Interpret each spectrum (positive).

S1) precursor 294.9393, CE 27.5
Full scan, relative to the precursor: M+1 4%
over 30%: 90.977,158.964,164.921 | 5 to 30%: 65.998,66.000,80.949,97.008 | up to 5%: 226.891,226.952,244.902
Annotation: Likely inorganic or metal-containing ion. Estimated probability 0.80. Eluted at 34 s.

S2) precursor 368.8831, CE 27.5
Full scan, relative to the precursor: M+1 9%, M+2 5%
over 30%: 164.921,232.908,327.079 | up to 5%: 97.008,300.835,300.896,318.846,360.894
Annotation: Likely inorganic or metal-containing ion. Estimated probability 0.80. Eluted at 34 s.

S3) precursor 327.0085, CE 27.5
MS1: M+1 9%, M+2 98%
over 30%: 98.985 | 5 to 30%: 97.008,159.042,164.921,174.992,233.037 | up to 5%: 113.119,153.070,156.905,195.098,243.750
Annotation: Best ion formula, uncertain: C9H19Cl3O4P+. Eluted at 35 s.

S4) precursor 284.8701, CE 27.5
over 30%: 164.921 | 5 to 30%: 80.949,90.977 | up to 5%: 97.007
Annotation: Likely inorganic or metal-containing ion. Estimated probability 0.80. The spectrum may be mixed. Eluted at 36 s.

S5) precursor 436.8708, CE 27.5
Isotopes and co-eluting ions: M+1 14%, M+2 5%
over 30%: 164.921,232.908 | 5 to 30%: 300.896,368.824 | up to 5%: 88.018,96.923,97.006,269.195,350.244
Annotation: Likely inorganic or metal-containing ion. Estimated probability 0.80. Eluted at 37 s.

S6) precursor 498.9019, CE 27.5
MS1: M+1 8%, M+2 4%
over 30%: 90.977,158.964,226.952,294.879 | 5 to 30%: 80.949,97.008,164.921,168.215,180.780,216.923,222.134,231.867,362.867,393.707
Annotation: Likely inorganic or metal-containing ion. Estimated probability 0.80. Eluted at 37 s.

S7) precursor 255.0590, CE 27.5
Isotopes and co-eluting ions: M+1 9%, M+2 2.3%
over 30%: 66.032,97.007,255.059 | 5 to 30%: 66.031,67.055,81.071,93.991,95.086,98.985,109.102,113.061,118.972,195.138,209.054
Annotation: Mass differences fit CH2O2 to 209.054. Eluted at 37 s.

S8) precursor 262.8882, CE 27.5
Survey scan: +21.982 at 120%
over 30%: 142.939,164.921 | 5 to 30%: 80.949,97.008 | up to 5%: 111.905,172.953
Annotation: Likely inorganic or metal-containing ion. Estimated probability 0.80. Eluted at 38 s.

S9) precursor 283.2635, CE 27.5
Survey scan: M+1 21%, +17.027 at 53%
over 30%: 81.071 [C6H9+],83.086 [C6H11+],95.086 [C7H11+ loss of C11H24O2],164.921,283.263 [C18H35O2+ (precursor)] | 5 to 30%: 57.071 [C4H9+],69.071 [C5H9+],71.086 [C5H11+],89.060,97.008,97.102 [C7H13+ loss of C11H22O2],109.102 [C8H13+ loss of C10H22O2],133.086,135.117 [C10H15+ loss of C8H20O2]
Annotation: Ion C18H35O2+, likely [M+H]+ of C18H34O2; structure open. Estimated probability 0.90. Eluted at 38 s.

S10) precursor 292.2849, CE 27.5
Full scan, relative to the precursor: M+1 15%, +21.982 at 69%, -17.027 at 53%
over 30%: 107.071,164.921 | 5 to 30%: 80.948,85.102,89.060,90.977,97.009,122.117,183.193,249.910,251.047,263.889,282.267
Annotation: Best ion formula, uncertain: C16H38NO3+. Much of the strong signal is not assigned to this ion. Eluted at 38 s.

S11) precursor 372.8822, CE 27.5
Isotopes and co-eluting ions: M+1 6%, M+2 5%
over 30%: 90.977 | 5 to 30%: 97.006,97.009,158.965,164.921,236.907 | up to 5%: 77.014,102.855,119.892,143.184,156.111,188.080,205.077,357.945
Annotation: Likely inorganic or metal-containing ion. Estimated probability 0.80. Eluted at 38 s.

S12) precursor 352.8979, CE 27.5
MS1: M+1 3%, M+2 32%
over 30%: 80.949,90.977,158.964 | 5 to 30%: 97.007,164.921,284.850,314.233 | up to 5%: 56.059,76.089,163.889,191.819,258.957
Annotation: Likely inorganic or metal-containing ion. Estimated probability 0.80. Eluted at 39 s.

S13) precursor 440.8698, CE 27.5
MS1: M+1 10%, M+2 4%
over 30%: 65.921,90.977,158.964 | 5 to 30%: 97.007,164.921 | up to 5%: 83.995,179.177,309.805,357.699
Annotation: Likely inorganic or metal-containing ion. Estimated probability 0.80. Eluted at 39 s.

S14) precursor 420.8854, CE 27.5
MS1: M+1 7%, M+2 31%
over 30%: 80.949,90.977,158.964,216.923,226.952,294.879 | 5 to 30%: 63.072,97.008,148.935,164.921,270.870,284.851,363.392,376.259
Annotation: Likely inorganic or metal-containing ion. Estimated probability 0.80. Eluted at 39 s.

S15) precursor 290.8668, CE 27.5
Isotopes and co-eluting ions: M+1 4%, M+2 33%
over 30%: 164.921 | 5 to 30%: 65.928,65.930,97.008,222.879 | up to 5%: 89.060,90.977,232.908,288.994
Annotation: Likely inorganic or metal-containing ion. Estimated probability 0.80. Eluted at 40 s.

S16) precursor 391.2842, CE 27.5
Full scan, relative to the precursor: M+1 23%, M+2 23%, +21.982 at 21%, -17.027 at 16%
over 30%: 149.024 [C8H5O3+] | 5 to 30%: 57.071 [C4H9+],69.005,71.086 [C5H11+],80.949,89.060,90.977,97.006,97.009,164.921,191.071 [C11H11O3+],209.081 [C11H13O4+ loss of C13H26],344.134,345.288
Annotation: Best ion formula, uncertain: C24H39O4+. Likely class: Benzene and substituted derivatives. Estimated probability 0.60. Eluted at 41 s.

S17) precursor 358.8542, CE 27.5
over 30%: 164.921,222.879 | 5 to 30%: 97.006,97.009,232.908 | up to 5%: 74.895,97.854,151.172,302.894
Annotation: Likely inorganic or metal-containing ion. Estimated probability 0.80. The spectrum may be mixed. Eluted at 41 s.

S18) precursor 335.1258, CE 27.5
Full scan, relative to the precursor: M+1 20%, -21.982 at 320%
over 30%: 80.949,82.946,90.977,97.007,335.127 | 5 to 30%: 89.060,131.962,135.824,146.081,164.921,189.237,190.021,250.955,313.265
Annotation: Ion formula C19H20NaO4+; adduct and structure open. This ion alone may not settle the call. Much of the strong signal is not assigned to this ion. Eluted at 41 s.

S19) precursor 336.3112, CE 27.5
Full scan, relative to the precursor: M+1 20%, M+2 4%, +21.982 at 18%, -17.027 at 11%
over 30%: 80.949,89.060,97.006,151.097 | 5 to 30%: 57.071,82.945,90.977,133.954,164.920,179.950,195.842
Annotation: Ion formula C18H42NO4+; adduct and structure open. Much of the strong signal is not assigned to this ion. Eluted at 42 s.

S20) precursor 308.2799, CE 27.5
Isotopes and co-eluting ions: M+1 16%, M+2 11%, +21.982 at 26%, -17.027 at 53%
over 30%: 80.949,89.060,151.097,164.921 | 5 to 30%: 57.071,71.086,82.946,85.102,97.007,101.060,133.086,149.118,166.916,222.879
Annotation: Ion C16H38NO4+, likely [M+NH4]+ of C16H34O4; structure open. Much of the strong signal is not assigned to this ion. Eluted at 42 s.

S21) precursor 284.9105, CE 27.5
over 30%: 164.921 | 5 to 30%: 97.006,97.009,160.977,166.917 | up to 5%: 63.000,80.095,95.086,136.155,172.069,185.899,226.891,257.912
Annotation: Likely inorganic or metal-containing ion. Estimated probability 0.80. The spectrum may be mixed. Eluted at 43 s.

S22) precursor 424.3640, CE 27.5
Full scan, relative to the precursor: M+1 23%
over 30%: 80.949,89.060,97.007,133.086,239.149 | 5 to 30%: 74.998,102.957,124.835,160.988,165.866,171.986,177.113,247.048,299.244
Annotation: Likely Laureth-5, CCCCCCCCCCCCOCCOCCOCCOCCOCCO or a close isomer (C22H46O6, [M+NH4]+). Much of the strong signal is not assigned to this ion. Eluted at 43 s.

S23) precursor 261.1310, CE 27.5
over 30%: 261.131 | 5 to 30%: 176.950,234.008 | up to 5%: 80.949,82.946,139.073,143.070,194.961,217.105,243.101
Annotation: Best ion formula, uncertain: C10H22NaO6+. This scan alone may not settle the call. The spectrum may be mixed. Eluted at 57 s.

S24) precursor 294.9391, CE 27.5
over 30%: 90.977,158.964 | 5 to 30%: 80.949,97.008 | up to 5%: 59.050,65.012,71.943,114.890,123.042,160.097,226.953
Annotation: Likely inorganic or metal-containing ion. Estimated probability 0.80. The spectrum may be mixed. Eluted at 57 s.

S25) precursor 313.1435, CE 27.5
over 30%: 80.949,91.055 [C7H7+],149.024 [C8H5O3+ loss of C11H16O] | 5 to 30%: 138.907,191.071 [C11H11O3+ loss of C8H10O],196.866,209.081 [C11H13O4+ loss of C8H8] | up to 5%: 57.071,59.050,97.006,159.021,215.084,271.080,313.143 [C19H21O4+ (precursor)]
Annotation: [M+H]+ of C19H20O4; a weak lead is Benzyl butyl phthalate, CCCCOC(=O)c1ccccc1C(=O)OCc1ccccc1 or something close to it. Likely class: Benzene and substituted derivatives. This scan alone may not settle the call. Estimated probability 0.56. The spectrum may be mixed. Eluted at 58 s.
Ranked candidates for C19H20O4 [M+H]+: Benzyl butyl phthalate, CCCCOC(=O)c1ccccc1C(=O)OCc1ccccc1: 0.35; other: 0.65

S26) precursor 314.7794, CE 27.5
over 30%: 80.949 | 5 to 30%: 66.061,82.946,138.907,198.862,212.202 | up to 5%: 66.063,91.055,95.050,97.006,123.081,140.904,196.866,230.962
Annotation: Likely inorganic or metal-containing ion. Estimated probability 0.80. The spectrum may be mixed. Eluted at 61 s.

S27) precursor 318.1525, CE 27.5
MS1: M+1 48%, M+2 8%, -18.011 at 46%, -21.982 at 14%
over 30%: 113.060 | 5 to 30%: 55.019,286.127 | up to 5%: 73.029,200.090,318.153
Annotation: Small ions: 113.060 C6H9O2+. Eluted at 62 s.

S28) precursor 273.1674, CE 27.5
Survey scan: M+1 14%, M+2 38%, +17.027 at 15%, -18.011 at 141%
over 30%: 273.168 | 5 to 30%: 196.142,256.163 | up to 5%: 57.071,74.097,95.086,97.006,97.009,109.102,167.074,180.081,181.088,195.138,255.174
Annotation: Ion formula C12H26NaO5+; adduct and structure open. This ion alone may not settle the call. Eluted at 63 s.

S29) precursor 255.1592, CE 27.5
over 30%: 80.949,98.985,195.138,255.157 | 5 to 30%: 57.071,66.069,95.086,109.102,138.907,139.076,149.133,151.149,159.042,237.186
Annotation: Ion formula C14H23O4+; adduct and structure open. This scan alone may not settle the call. The spectrum may be mixed. Eluted at 64 s.

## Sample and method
Organism or sample type: Homo sapiens
Instrument: Thermo Q Exactive Orbitrap
Sample metadata: extract: ACN phase; method: ACN phase; reversed phase C18; positive mode; time: day 12; treatment: adipogenic differentiation cocktail; material: Adipocyte spheroids; strain: TERT-hWA
Title: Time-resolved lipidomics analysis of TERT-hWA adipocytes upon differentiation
